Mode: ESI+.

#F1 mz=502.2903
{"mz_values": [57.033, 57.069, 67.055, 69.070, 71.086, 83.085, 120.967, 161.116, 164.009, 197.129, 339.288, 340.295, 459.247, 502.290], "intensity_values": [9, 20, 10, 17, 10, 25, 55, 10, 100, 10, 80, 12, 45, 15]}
Likely formula C23H46NO7P ([M+Na]+, ion C23H46NNaO7P+). Class: Glycerophospholipids. A better scan would help confirm this. Estimated probability 0.79. Retention time: 16.7 min.
Peak formulas, by exact mass: 57.033 = C3H5O+; 67.055 = C5H7+; 69.070 = C5H9+; 71.086 = C5H11+; 164.009 = C2H8NNaO4P+; 459.247 = C21H41NaO7P+ loss of C2H5N; 502.290 = C23H46NNaO7P+ precursor

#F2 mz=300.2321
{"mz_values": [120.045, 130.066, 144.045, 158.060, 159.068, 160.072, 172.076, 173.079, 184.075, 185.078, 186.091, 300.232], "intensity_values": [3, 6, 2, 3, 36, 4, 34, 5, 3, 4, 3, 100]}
[M+H]+ of C20H29NO; a weak lead is 2-Undecyl-4(1H)-quinolinone, CCCCCCCCCCCc1cc(=O)c2ccccc2[nH]1 or something close to it. Class: Quinolines and derivatives. Estimated probability 0.58. Retention time: 16.7 min.
Ranked candidates for C20H29NO [M+H]+: 2-Undecyl-4(1H)-quinolinone, CCCCCCCCCCCc1cc(=O)c2ccccc2[nH]1: 58%; not listed: 42%
Peak formulas, by exact mass: 120.045 = C7H6NO+; 130.066 = C9H8N+; 144.045 = C9H6NO+; 158.060 = C10H8NO+; 159.068 = C10H9NO+•; 172.076 = C11H10NO+; 186.091 = C12H12NO+; 300.232 = C20H30NO+ precursor

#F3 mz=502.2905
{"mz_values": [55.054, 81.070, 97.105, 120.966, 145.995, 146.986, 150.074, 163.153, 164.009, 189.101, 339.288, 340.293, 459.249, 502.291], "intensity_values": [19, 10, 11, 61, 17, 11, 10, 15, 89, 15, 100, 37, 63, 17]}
Likely formula C23H46NO7P ([M+Na]+, ion C23H46NNaO7P+). Class: Glycerophospholipids. Estimated probability 0.92. Retention time: 16.7 min.
Peak formulas, by exact mass: 55.054 = C4H7+; 81.070 = C6H9+; 164.009 = C2H8NNaO4P+; 339.288 = C19H40NaO3+; 459.249 = C21H41NaO7P+ loss of C2H5N; 502.291 = C23H46NNaO7P+ precursor

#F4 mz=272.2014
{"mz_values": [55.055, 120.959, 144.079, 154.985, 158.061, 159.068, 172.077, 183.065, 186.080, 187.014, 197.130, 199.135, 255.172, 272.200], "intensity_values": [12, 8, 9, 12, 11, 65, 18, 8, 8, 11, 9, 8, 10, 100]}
Tentative composition C18H26NO+. Retention time: 16.7 min.

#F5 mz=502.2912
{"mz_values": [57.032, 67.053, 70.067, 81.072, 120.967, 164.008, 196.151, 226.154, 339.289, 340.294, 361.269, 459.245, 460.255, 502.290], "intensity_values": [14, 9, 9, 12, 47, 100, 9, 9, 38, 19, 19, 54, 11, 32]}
Tentatively the lipid LPE 18:1 (C23H46NO7P, [M+Na]+). Retention time: 16.7 min.

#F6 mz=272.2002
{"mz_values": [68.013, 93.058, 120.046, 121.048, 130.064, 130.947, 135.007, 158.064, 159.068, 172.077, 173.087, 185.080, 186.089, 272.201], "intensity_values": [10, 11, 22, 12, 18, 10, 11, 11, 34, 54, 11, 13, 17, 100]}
Likely formula C18H25NO ([M+H]+, ion C18H26NO+). A better scan would help confirm this. Estimated probability 0.83. Retention time: 16.7 min.
Ranked candidates for C18H25NO [M+H]+: 2-Nonylquinolin-4(1h)-One, CCCCCCCCCc1cc(=O)c2ccccc2[nH]1: 16%; not listed: 84%
Peak formulas, by exact mass: 68.013 = C3H2NO+; 93.058 = C6H7N+•; 130.064 = C9H8N+; 159.068 = C10H9NO+•; 172.077 = C11H10NO+; 272.201 = C18H26NO+ precursor

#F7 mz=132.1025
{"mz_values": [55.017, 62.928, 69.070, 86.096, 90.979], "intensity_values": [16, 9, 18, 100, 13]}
Tentative composition C6H14NO2+. A better scan would help confirm this. Estimated probability 0.71. Retention time: 16.7 min.
Ranked candidates for C6H13NO2 [M+H]+: Leucine, CC(C)CC(N)C(=O)O: 33%; Isoleucine, CCC(C)C(N)C(=O)O: 5%; not listed: 62%
Peak formulas, by exact mass: 55.017 = C3H3O+ loss of C3H11NO; 69.070 = C5H9+ loss of CH5NO2; 86.096 = C5H12N+ loss of CH2O2

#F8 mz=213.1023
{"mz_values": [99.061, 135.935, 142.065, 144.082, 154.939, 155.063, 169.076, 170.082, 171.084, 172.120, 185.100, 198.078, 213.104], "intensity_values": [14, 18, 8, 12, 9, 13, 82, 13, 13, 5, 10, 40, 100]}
[M+H]+ of C13H12N2O; a weak lead is Harmine, COc1ccc2c(c1)[nH]c1c(C)nccc12 or something close to it. A better scan would help confirm this. Estimated probability 0.51. Retention time: 16.7 min.
Ranked candidates for C13H12N2O [M+H]+: Harmine, COc1ccc2c(c1)[nH]c1c(C)nccc12: 25%; 6-Methoxyharman, COc1ccc2[nH]c3c(C)nccc3c2c1: 9%; 7-methoxy-1-methyl-2H-pyrido[3,4-b]indole, COc1ccc2c3cc[nH]c(C)c-3nc2c1: 3%; not listed: 63%
Peak formulas, by exact mass: 142.065 = C10H8N+ loss of C3H5NO; 144.082 = C10H10N+ loss of C3H3NO; 169.076 = C11H9N2+ loss of C2H4O; 198.078 = C12H10N2O+•; 213.104 = C13H13N2O+ precursor

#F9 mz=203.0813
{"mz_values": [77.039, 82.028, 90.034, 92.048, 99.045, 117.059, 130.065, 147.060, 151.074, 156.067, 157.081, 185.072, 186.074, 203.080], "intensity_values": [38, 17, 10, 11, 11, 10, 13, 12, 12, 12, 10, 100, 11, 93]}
Mass differences fit H2O to 185.072. Ranked ion formulas (unconfirmed): C11H11N2O2+, score 0.92. Under C11H11N2O2+: main product ions: 185.072 C11H9N2O+, 130.065 C9H8N+, 90.034 C6H4N+, 77.039 C6H5+. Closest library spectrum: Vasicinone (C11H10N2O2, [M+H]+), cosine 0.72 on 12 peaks; too weak to name it. Retention time: 16.8 min.

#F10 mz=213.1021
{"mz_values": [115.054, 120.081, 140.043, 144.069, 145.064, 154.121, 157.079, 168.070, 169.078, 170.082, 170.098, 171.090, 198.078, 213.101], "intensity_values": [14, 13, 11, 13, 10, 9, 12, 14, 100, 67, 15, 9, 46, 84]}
Composition C13H13N2O+; not identified further. A better scan would help confirm this. Retention time: 16.8 min.

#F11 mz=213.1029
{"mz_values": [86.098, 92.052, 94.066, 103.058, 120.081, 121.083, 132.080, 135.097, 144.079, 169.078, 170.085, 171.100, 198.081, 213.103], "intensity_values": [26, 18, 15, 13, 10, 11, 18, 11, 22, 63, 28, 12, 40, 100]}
Composition C13H13N2O+; not identified further. A better scan would help confirm this. Retention time: 16.8 min.

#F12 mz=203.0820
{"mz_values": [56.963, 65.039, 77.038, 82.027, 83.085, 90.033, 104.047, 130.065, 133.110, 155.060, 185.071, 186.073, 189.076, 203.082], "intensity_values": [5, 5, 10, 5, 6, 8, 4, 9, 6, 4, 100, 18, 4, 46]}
Likely Vasicinone, O=c1c2ccccc2nc2n1CCC2O (C11H10N2O2, [M+H]+). A better scan would help confirm this. Estimated probability 0.81. Retention time: 16.8 min.
Ranked candidates for C11H10N2O2 [M+H]+: Vasicinone, O=c1c2ccccc2nc2n1CCC2O: 81%; not listed: 19%
Peak formulas, by exact mass: 65.039 = C5H5+; 77.038 = C6H5+ phenyl; 90.033 = C6H4N+; 130.065 = C9H8N+ loss of C2H3NO2; 155.060 = C10H7N2+ loss of CH4O2; 185.071 = C11H9N2O+ loss of H2O; 203.082 = C11H11N2O2+ precursor

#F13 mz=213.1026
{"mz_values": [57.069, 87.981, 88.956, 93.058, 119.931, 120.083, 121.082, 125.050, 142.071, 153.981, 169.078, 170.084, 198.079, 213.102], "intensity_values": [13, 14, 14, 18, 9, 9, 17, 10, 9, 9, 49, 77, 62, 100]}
Likely formula C13H12N2O ([M+H]+, ion C13H13N2O+). Retention time: 16.8 min.

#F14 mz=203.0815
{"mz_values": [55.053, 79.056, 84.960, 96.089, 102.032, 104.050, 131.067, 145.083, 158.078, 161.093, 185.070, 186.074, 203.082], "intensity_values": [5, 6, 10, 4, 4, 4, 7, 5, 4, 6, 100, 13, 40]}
Likely Vasicinone, O=c1c2ccccc2nc2n1CCC2O (C11H10N2O2, [M+H]+). Class: Diazanaphthalenes. A better scan would help confirm this. Estimated probability 0.81. Retention time: 16.8 min.
Ranked candidates for C11H10N2O2 [M+H]+: Vasicinone, O=c1c2ccccc2nc2n1CCC2O: 81%; not listed: 19%
Peak formulas, by exact mass: 104.050 = C7H6N+ loss of C4H5NO2; 185.070 = C11H9N2O+ loss of H2O; 203.082 = C11H11N2O2+ precursor

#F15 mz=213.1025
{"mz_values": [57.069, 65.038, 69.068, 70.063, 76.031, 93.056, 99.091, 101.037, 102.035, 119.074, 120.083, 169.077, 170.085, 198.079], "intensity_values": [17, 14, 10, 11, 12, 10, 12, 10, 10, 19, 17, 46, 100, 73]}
[M+H]+ of C13H12N2O; a weak lead is Harmine, COc1ccc2c(c1)[nH]c1c(C)nccc12 or something close to it. Estimated probability 0.56. Retention time: 16.8 min.
Ranked candidates for C13H12N2O [M+H]+: Harmine, COc1ccc2c(c1)[nH]c1c(C)nccc12: 30%; 6-Methoxyharman, COc1ccc2[nH]c3c(C)nccc3c2c1: 30%; 7-methoxy-1-methyl-2H-pyrido[3,4-b]indole, COc1ccc2c3cc[nH]c(C)c-3nc2c1: 5%; not listed: 35%
Peak formulas, by exact mass: 76.031 = C6H4+•; 102.035 = C7H4N+; 119.074 = C8H9N+•; 169.077 = C11H9N2+ loss of C2H4O; 170.085 = C11H10N2+•; 198.079 = C12H10N2O+•

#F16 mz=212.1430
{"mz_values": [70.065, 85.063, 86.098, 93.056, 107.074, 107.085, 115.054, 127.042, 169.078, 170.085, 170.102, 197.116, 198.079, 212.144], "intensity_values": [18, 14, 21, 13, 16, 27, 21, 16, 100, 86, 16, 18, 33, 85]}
Tentative composition C15H18N+. Much of the strong signal is not assigned to this ion. Retention time: 16.8 min.

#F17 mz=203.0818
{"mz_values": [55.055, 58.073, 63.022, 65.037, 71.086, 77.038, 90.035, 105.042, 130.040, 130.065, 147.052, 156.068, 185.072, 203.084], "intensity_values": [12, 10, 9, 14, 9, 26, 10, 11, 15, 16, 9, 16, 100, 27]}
Likely Vasicinone, O=c1c2ccccc2nc2n1CCC2O (C11H10N2O2, [M+H]+). Estimated probability 0.84. Retention time: 16.9 min.
Ranked candidates for C11H10N2O2 [M+H]+: Vasicinone, O=c1c2ccccc2nc2n1CCC2O: 84%; not listed: 16%
Peak formulas, by exact mass: 77.038 = C6H5+ phenyl; 90.035 = C6H4N+; 130.065 = C9H8N+ loss of C2H3NO2; 156.068 = C10H8N2+•; 185.072 = C11H9N2O+ loss of H2O; 203.084 = C11H11N2O2+ precursor

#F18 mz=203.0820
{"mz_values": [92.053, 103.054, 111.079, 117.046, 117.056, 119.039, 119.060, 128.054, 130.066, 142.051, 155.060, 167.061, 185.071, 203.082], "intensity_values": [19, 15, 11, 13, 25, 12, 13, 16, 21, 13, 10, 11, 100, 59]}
[M+H]+ of C11H10N2O2; a weak lead is Vasicinone, O=c1c2ccccc2nc2n1CCC2O or something close to it. Estimated probability 0.60. Retention time: 16.9 min.
Ranked candidates for C11H10N2O2 [M+H]+: Vasicinone, O=c1c2ccccc2nc2n1CCC2O: 39%; not listed: 61%
Peak formulas, by exact mass: 103.054 = C8H7+; 119.060 = C7H7N2+ loss of C4H4O2; 130.066 = C9H8N+ loss of C2H3NO2; 155.060 = C10H7N2+ loss of CH4O2; 167.061 = C11H7N2+ loss of 2 H2O; 185.071 = C11H9N2O+ loss of H2O; 203.082 = C11H11N2O2+ precursor

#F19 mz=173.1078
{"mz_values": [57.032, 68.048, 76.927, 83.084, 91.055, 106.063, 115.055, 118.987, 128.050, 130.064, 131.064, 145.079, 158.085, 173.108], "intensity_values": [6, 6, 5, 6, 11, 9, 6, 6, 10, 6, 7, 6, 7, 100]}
Tentative composition C11H13N2+. A better scan would help confirm this. Retention time: 16.9 min.

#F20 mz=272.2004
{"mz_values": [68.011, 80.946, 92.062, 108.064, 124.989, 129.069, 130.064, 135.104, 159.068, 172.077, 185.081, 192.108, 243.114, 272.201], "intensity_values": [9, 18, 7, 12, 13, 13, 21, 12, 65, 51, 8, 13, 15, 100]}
Tentatively 2-Nonylquinolin-4(1h)-One, CCCCCCCCCc1cc(=O)c2ccccc2[nH]1 (C18H25NO, [M+H]+). Retention time: 16.9 min.

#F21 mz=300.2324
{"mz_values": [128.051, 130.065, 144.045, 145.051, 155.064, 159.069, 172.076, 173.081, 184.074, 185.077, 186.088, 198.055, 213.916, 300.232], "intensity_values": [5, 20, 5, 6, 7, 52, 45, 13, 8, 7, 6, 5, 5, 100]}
Likely formula C20H29NO ([M+H]+, ion C20H30NO+). Class: Quinolines and derivatives. A better scan would help confirm this. Estimated probability 0.85. Retention time: 16.9 min.
Ranked candidates for C20H29NO [M+H]+: 2-Undecyl-4(1H)-quinolinone, CCCCCCCCCCCc1cc(=O)c2ccccc2[nH]1: 28%; 1-methyl-2-n-decylquinolin-4(1h)-one, CCCCCCCCCCc1cc(=O)c2ccccc2n1C: 3%; not listed: 69%
Peak formulas, by exact mass: 130.065 = C9H8N+; 144.045 = C9H6NO+; 145.051 = C9H7NO+•; 159.069 = C10H9NO+•; 172.076 = C11H10NO+; 300.232 = C20H30NO+ precursor

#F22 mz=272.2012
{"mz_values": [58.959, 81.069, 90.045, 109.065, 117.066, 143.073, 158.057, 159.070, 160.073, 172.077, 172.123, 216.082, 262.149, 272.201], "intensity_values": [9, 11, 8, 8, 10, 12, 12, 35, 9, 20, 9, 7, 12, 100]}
Tentative composition C18H26NO+. Retention time: 16.9 min.

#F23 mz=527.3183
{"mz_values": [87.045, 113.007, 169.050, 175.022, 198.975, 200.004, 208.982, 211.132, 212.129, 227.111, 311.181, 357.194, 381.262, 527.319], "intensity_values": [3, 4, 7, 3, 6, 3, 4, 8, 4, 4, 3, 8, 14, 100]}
Composition C26H48NaO9+; not identified further. A better scan would help confirm this. Retention time: 16.9 min.

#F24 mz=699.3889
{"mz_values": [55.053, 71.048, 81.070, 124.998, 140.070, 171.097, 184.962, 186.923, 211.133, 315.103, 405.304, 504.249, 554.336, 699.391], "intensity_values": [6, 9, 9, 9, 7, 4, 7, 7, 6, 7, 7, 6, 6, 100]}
Tentative composition C34H60NaO13+. This ion alone may not settle the call. Retention time: 16.9 min.

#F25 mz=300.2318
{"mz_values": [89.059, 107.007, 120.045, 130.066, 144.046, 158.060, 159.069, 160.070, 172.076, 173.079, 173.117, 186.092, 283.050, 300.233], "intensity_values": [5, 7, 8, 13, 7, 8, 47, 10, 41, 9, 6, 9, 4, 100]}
Likely formula C20H29NO ([M+H]+, ion C20H30NO+). Class: Quinolines and derivatives. A better scan would help confirm this. Estimated probability 0.85. Retention time: 16.9 min.
Ranked candidates for C20H29NO [M+H]+: 2-Undecyl-4(1H)-quinolinone, CCCCCCCCCCCc1cc(=O)c2ccccc2[nH]1: 28%; 1-methyl-2-n-decylquinolin-4(1h)-one, CCCCCCCCCCc1cc(=O)c2ccccc2n1C: 3%; not listed: 69%
Peak formulas, by exact mass: 120.045 = C7H6NO+; 130.066 = C9H8N+; 158.060 = C10H8NO+; 159.069 = C10H9NO+•; 172.076 = C11H10NO+; 186.092 = C12H12NO+; 300.233 = C20H30NO+ precursor

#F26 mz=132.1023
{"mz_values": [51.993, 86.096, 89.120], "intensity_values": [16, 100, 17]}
Tentative composition C6H14NO2+. Estimated probability 0.54. Retention time: 17.0 min.
Ranked candidates for C6H13NO2 [M+H]+: Isoleucine, CCC(C)C(N)C(=O)O: 30%; not listed: 70%
Peak formulas, by exact mass: 86.096 = C5H12N+ loss of CH2O2

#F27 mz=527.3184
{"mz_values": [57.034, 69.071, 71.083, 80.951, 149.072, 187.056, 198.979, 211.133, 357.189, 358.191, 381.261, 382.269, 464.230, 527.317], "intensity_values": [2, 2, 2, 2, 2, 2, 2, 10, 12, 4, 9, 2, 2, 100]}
[M+Na]+ of C26H48O9; a weak lead is Rha-C10-C10, CCCCCCCC(CC(=O)O)OC(=O)CC(CCCCCCC)OC1OC(C)C(O)C(O)C1O or something close to it. Class: Fatty Acyls. Estimated probability 0.52. Retention time: 17.0 min.
Ranked candidates for C26H48O9 [M+Na]+: Rha-C10-C10, CCCCCCCC(CC(=O)O)OC(=O)CC(CCCCCCC)OC1OC(C)C(O)C(O)C1O: 52%; CCCCCCCCC(OC(=O)CC(CCCCCCC)OC1OC(C)C(O)C(O)C1O)C(=O)O: 4%; CCCCCCCCCCCC(CC(=O)OC(CCC)CC(=O)O)OC1OC(C)C(O)C(O)C1O: 3%; not listed: 41%
Peak formulas, by exact mass: 57.034 = C3H5O+; 211.133 = C12H19O3+; 357.189 = C16H30NaO7+; 381.261 = C20H38NaO5+; 527.317 = C26H48NaO9+ precursor

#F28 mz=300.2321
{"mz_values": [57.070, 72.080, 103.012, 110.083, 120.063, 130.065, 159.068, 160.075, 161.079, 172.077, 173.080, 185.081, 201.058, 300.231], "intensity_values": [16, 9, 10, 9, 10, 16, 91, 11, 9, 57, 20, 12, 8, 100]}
Likely formula C20H29NO ([M+H]+, ion C20H30NO+). A better scan would help confirm this. Estimated probability 0.85. Retention time: 17.0 min.
Ranked candidates for C20H29NO [M+H]+: 2-Undecyl-4(1H)-quinolinone, CCCCCCCCCCCc1cc(=O)c2ccccc2[nH]1: 28%; 1-methyl-2-n-decylquinolin-4(1h)-one, CCCCCCCCCCc1cc(=O)c2ccccc2n1C: 3%; not listed: 69%
Peak formulas, by exact mass: 57.070 = C4H9+; 130.065 = C9H8N+; 159.068 = C10H9NO+•; 160.075 = C10H10NO+; 300.231 = C20H30NO+ precursor

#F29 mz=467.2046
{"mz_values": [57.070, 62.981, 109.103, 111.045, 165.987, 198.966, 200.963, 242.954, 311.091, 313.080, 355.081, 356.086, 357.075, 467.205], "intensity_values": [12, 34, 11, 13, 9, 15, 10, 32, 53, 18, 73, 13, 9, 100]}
Tentative composition C25H32NaO7+. A better scan would help confirm this. Retention time: 17.0 min.

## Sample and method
Organism: Pseudomonas aeruginosa
Instrument: timsTOF Pro
Study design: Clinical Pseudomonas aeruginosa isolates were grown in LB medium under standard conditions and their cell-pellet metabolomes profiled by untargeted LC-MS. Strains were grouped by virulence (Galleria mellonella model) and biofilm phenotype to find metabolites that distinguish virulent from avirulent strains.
Sample metadata: method: reversed-phase C18 LC-MS, ESI positive, timsTOF Pro; medium: LB medium; material: bacterial cell pellet; extract: methanol; time: grown to OD600 about 2; strain: isolate ZG302383
Data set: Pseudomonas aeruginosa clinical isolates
